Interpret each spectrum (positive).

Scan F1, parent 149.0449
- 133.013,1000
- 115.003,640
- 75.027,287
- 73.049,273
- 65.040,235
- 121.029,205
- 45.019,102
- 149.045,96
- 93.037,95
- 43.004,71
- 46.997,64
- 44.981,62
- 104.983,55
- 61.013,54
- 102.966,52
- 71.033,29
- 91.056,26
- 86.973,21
Low-mass fragments fit 65.040 C5H5+. No confident formula. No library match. Observed at 212 s.

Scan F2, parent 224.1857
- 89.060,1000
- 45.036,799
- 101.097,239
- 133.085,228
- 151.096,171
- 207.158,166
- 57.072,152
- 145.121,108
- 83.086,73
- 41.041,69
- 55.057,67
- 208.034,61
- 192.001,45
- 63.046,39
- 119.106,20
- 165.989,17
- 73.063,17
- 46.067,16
[M+NH4]+ of C10H22O4, probably Triethylene glycol monobutyl ether, CCCCOCCOCCOCCO. Observed at 212 s.

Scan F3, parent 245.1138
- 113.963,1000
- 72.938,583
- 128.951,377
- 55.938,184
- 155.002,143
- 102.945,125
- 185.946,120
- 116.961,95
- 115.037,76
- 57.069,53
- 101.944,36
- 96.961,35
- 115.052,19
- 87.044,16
Likely inorganic or metal-containing ion. Confidence 0.80. Observed at 213 s.

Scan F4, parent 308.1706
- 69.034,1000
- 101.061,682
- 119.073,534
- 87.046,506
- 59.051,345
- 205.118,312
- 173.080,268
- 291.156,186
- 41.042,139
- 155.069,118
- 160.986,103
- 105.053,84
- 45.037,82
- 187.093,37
Ion formula probably C13H26NO7+. This ion alone may not settle the call. Confidence 0.89. Observed at 218 s.
Annotated peaks: 155.069 C8H11O3+ (loss of C5H15NO4); 101.061 C5H9O2+; 69.034 C4H5O+

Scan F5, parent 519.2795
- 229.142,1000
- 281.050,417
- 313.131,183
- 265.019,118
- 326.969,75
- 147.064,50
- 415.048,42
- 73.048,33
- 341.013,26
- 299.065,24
Ion formula probably C23H44NaO11+. This ion alone may not settle the call. Confidence 0.70. Observed at 220 s.

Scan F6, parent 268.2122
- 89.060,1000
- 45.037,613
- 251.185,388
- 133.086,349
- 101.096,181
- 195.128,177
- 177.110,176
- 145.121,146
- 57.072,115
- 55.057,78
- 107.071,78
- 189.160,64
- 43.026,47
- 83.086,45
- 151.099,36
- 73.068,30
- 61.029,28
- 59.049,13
[M+NH4]+ of C12H26O5, probably Tetraethyleneglycol monobutyl ether, CCCCOCCOCCOCCOCCO. Class: Organooxygen compounds. Confidence 0.88. Observed at 221 s.
Annotated peaks: 251.185 C12H27O5+ (loss of NH3); 133.086 C6H13O3+ from *CCOCCOCCO; 107.071 C4H11O3+ from *OCCOCCO; 101.096 C6H13O+ from *CCOCCCC; 89.060 C4H9O2+ from *CCOCCO; 83.086 C6H11+ (loss of C6H19NO5)
Possible structures for C12H26O5 [M+NH4]+ (probability): 0.88 Tetraethyleneglycol monobutyl ether, CCCCOCCOCCOCCOCCO; 0.12 other

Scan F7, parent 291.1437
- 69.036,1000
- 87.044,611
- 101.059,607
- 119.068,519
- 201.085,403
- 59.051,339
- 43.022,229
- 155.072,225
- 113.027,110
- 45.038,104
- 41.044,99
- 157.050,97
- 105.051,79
The ion is C13H23O7+. A better scan would help confirm this. Much of the strong signal is not assigned to this ion. Observed at 221 s.

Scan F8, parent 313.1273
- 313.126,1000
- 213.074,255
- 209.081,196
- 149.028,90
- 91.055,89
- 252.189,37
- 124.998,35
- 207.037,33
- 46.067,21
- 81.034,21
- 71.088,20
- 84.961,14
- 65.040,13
Ion formula probably C13H22NaO7+. Confidence 0.74. Observed at 222 s.
Annotated peaks: 313.126 C13H22NaO7+ (precursor); 213.074 C8H14NaO5+ (loss of C5H8O2); 209.081 C11H13O4+ (loss of C2H9NaO3); 91.055 C7H7+; 81.034 C5H5O+; 65.040 C5H5+
Possible structures for C13H22O7 [M+Na]+ (probability): 0.13 COC(=O)CC(C)OC(=O)CC(C)OC(=O)CC(C)O; 0.87 other

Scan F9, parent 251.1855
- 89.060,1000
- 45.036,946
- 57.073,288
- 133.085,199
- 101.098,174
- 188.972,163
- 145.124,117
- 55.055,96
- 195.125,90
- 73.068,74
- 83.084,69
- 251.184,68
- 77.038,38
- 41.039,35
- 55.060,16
The ion is C12H27O5+. A better scan would help confirm this. Much of the strong signal is not assigned to this ion. Observed at 222 s.

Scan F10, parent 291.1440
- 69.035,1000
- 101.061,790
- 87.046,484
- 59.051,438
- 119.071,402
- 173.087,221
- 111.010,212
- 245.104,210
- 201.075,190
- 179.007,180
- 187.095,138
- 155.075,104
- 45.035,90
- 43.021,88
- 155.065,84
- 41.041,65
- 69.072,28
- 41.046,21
The ion is C13H23O7+. A better scan would help confirm this. Much of the strong signal is not assigned to this ion. Observed at 223 s.

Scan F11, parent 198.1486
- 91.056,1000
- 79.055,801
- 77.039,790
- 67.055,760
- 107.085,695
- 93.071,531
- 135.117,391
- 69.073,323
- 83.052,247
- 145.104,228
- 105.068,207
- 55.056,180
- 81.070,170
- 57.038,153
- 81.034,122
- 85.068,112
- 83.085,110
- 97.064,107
The ion is C11H20NO2+. Confidence 1.00. Observed at 223 s.
Annotated peaks: 135.117 C10H15+ (loss of CH5NO2); 107.085 C8H11+ (loss of C3H9NO2); 97.064 C6H9O+ (loss of C5H11NO); 93.071 C7H9+ (loss of C4H11NO2); 83.085 C6H11+ (loss of C5H9NO2); 81.070 C6H9+ (loss of C5H11NO2); 81.034 C5H5O+ (loss of C6H15NO); 79.055 C6H7+ (loss of C5H13NO2); 77.039 C6H5+ (loss of C5H15NO2); 67.055 C5H7+ (loss of C6H13NO2)

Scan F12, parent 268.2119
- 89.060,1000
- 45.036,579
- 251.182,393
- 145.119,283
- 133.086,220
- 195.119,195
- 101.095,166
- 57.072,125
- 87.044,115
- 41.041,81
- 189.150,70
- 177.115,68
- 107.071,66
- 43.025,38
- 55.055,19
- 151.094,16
The ion is C12H30NO5+. This ion alone may not settle the call. Observed at 226 s.

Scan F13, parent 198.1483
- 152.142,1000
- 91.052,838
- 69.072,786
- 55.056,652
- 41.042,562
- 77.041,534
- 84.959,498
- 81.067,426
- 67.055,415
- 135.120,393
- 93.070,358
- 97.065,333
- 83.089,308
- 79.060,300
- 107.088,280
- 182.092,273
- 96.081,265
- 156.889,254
The ion is C11H20NO2+. A better scan would help confirm this. Much of the strong signal is not assigned to this ion. Observed at 230 s.

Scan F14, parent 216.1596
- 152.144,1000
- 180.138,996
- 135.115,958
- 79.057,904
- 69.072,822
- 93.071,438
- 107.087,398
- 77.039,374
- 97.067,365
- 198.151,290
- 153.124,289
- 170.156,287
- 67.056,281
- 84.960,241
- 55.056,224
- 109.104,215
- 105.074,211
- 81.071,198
The ion is C11H22NO3+. A better scan would help confirm this. Much of the strong signal is not assigned to this ion. Observed at 230 s.

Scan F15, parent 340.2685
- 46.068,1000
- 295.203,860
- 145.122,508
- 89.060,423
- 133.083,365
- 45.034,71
Low-mass fragments fit 89.060 C4H9O2+, 45.034 C2H5O+. Commonly read as 89.060 (polyethylene glycol unit), though other structures fit. No confident formula. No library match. Observed at 232 s.

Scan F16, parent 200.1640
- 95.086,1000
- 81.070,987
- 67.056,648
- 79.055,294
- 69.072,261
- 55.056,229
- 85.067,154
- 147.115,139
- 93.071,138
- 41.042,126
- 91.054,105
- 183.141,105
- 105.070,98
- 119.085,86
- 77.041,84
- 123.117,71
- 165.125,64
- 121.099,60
The ion is C11H22NO2+. A better scan would help confirm this. Confidence 0.97. Observed at 239 s.
Annotated peaks: 123.117 C9H15+ (loss of C2H7NO2); 119.085 C9H11+ (loss of C2H11NO2); 105.070 C8H9+ (loss of C3H13NO2); 95.086 C7H11+ (loss of C4H11NO2); 93.071 C7H9+ (loss of C4H13NO2); 91.054 C7H7+ (loss of C4H15NO2); 81.070 C6H9+ (loss of C5H13NO2); 79.055 C6H7+ (loss of C5H15NO2)

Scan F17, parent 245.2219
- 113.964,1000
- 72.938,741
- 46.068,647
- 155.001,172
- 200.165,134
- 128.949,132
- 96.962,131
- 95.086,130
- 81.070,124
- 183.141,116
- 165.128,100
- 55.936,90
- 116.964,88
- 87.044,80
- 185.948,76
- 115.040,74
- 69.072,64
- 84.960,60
Precursor loses C2H7N to 200.165. Low-mass fragments fit 87.044 C4H7O2+. No confident formula. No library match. Observed at 244 s.

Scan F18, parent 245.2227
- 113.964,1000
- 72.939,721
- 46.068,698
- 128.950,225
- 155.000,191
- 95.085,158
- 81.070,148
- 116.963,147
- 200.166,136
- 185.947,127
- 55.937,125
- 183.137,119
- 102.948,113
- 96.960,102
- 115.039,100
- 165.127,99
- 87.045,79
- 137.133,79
Precursor loses C2H7N to 200.166. Low-mass fragments fit 137.133 C10H17+, 87.045 C4H7O2+, 81.070 C6H9+. No confident formula. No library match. Observed at 245 s.

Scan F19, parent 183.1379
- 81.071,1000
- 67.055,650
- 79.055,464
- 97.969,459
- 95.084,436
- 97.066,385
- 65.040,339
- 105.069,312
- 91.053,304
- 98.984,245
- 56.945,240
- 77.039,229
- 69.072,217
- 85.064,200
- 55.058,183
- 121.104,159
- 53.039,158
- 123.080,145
C11H19O2+; most likely C11H18O2 as [M+H]+. No structure assigned. Confidence 0.86. Observed at 246 s.
Annotated peaks: 123.080 C8H11O+ (loss of C3H8O); 105.069 C8H9+ (loss of C3H10O2); 97.066 C6H9O+ (loss of C5H10O); 91.053 C7H7+ (loss of C4H12O2); 85.064 C5H9O+ (loss of C6H10O); 81.071 C6H9+ (loss of C5H10O2); 79.055 C6H7+ (loss of C5H12O2); 77.039 C6H5+ (loss of C5H14O2); 67.055 C5H7+ (loss of C6H12O2); 65.040 C5H5+ (loss of C6H14O2); 53.039 C4H5+ (loss of C7H14O2)

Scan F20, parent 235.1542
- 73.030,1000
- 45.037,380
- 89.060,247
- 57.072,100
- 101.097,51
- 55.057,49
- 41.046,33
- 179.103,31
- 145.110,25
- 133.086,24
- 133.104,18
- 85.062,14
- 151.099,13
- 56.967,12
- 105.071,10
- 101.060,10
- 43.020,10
The ion is C11H23O5+. This ion alone may not settle the call. Much of the strong signal is not assigned to this ion. Observed at 248 s.

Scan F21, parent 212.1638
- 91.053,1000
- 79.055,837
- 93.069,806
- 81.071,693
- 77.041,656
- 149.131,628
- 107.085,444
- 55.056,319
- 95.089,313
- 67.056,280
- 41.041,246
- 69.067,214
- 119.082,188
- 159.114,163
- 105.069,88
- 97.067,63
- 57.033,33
The ion is C12H22NO2+. A better scan would help confirm this. Confidence 0.94. Observed at 255 s.
Annotated peaks: 107.085 C8H11+ (loss of C4H11NO2); 105.069 C8H9+ (loss of C4H13NO2); 93.069 C7H9+ (loss of C5H13NO2); 91.053 C7H7+ (loss of C5H15NO2); 81.071 C6H9+ (loss of C6H13NO2); 79.055 C6H7+ (loss of C6H15NO2)

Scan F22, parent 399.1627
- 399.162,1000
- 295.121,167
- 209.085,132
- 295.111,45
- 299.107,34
The ion is C17H28NaO9+. A better scan would help confirm this. Observed at 256 s.

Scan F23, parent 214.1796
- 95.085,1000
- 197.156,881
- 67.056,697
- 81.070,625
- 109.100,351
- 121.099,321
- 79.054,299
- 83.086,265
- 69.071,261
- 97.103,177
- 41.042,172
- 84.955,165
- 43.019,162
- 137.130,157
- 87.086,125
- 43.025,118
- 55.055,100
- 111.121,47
The ion is C12H24NO2+. A better scan would help confirm this. Observed at 257 s.

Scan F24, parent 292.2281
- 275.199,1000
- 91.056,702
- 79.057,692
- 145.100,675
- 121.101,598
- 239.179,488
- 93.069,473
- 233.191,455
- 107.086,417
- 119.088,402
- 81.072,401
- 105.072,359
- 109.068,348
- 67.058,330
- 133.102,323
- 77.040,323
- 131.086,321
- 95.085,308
The ion is C18H30NO2+. Observed at 269 s.

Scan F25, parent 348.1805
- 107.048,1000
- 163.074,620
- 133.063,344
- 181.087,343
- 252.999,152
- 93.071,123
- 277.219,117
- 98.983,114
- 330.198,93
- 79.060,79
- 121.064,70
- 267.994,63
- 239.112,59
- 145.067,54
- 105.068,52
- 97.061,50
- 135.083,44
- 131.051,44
The ion is C19H26NO5+. A better scan would help confirm this. Confidence 0.93. Observed at 270 s.
Annotated peaks: 181.087 C10H13O3+ (loss of C9H13NO2); 121.064 C8H9O+; 107.048 C7H7O+; 93.071 C7H9+

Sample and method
Source given for the study: unidentified soil organisms
Mass spectrometer: TripleTOF 5600
Material: soil
Method: positive mode, TripleTOF 5600
Title: Nitrogen deposition soil samples
